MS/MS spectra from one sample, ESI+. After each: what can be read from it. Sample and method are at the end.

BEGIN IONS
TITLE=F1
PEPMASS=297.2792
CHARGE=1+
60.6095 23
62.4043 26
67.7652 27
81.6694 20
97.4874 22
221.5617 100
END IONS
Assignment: Best ion formula, uncertain: C19H37O2+. A better scan would help confirm this. Much of the strong signal is not assigned to this ion. The spectrum may be mixed. RT 20 s. Collision energy 40.

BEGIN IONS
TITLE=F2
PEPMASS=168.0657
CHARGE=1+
81.0338 8 C5H5O+ loss of C3H5NO2
109.0287 32 C6H5O2+ loss of C2H5NO
109.1017 5
111.0078 11 C5H3O3+ loss of C3H7N
122.1045 5
123.0437 5 C7H7O2+ loss of CH3NO
126.0314 25 C6H6O3+•
126.0546 5 C6H8NO2+ loss of C2H2O
141.0546 100 C7H9O3+ loss of HCN
154.0264 5
END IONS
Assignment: Best ion formula, uncertain: C8H10NO3+. (p = 0.85) The spectrum may be mixed. RT 19 s. Collision energy 40.

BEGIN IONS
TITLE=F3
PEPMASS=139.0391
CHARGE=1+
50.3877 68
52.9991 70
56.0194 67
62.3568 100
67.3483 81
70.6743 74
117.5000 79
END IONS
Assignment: Best ion formula, uncertain: C7H7O3+. Possibly formed in the source. Much of the strong signal is not assigned to this ion. RT 18 s. Collision energy 40.

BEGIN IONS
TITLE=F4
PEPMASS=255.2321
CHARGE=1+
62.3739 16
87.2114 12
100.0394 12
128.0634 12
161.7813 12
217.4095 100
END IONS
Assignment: Best ion formula, uncertain: C16H31O2+. A better scan would help confirm this. Much of the strong signal is not assigned to this ion. The spectrum may be mixed. RT 17 s. Collision energy 40.

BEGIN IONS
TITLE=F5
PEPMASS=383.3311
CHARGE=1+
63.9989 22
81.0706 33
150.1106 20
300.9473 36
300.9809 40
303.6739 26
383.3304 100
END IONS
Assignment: Best ion formula, uncertain: C27H43O+. A better scan would help confirm this. Much of the strong signal is not assigned to this ion. RT 18 s. Collision energy 40.

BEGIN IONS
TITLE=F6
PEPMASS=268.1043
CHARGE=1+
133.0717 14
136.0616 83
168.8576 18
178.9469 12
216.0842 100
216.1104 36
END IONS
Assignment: Best ion formula, uncertain: C10H14N5O4+. A better scan would help confirm this. RT 20 s. Collision energy 40.

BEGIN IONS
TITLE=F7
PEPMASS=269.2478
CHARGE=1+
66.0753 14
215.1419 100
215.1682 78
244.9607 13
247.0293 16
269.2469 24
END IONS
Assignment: Best ion formula, uncertain: C17H33O2+. Much of the strong signal is not assigned to this ion. The spectrum may be mixed. RT 18 s. Collision energy 40.

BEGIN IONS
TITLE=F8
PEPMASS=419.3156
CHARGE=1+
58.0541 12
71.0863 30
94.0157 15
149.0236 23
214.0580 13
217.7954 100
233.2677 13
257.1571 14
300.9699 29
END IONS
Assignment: Best ion formula, uncertain: C26H43O4+. Much of the strong signal is not assigned to this ion. RT 17 s. Collision energy 40.

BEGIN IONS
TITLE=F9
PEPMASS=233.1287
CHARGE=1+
162.0559 27 C9H8NO2+ loss of C4H9N
189.8960 12
205.0982 41 C11H13N2O2+ loss of C2H4
233.1302 100 C13H17N2O2+ precursor
END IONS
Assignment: Best ion formula, uncertain: C13H17N2O2+. (p = 0.52) The spectrum may be mixed. RT 17 s. Collision energy 40.

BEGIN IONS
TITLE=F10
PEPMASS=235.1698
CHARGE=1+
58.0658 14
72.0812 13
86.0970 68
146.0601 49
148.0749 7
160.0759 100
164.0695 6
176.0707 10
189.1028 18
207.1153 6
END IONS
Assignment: Fragments with one fitting formula: 86.0970 C5H12N+, 72.0812 C4H10N+, 58.0658 C3H8N+. Possible markers: 86.0970 (leucine or isoleucine immonium). No formula scored well. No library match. The spectrum may be mixed. RT 18 s. Collision energy 40.

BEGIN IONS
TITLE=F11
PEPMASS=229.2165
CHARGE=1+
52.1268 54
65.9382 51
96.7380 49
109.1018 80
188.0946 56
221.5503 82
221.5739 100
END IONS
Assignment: Best ion formula, uncertain: C14H29O2+. Much of the strong signal is not assigned to this ion. The spectrum may be mixed. RT 19 s. Collision energy 40.

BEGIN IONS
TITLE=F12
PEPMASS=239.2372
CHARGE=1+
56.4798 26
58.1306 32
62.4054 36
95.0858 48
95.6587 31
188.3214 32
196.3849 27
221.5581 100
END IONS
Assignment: The ion is C16H31O+. A better scan would help confirm this. Much of the strong signal is not assigned to this ion. The spectrum may be mixed. RT 18 s. Collision energy 40.

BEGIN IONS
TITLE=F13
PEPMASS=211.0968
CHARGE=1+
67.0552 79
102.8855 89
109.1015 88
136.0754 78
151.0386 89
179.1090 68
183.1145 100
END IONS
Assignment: The ion is C11H15O4+. A better scan would help confirm this. The spectrum may be mixed. RT 17 s. Collision energy 40.

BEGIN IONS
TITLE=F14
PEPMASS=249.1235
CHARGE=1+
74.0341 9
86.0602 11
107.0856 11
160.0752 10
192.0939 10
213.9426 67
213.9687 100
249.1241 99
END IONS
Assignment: Best ion formula, uncertain: C13H17N2O3+. A better scan would help confirm this. The spectrum may be mixed. RT 16 s. Collision energy 40.

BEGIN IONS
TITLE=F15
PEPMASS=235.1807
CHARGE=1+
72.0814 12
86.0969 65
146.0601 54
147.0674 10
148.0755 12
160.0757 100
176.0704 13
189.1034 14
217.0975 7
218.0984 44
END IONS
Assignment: Best ion formula, uncertain: C14H23N2O+. The spectrum may be mixed. RT 17 s. Collision energy 40.

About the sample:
Species: Triticum aestivum
Acquired on: Thermo Q Exactive HF-X Orbitrap
Sample: strain: Zhoumai 22; material: grain; extract: 80% methanol; method: positive polarity, C18; sample source: wheat grains; cultivar: ZM22
Data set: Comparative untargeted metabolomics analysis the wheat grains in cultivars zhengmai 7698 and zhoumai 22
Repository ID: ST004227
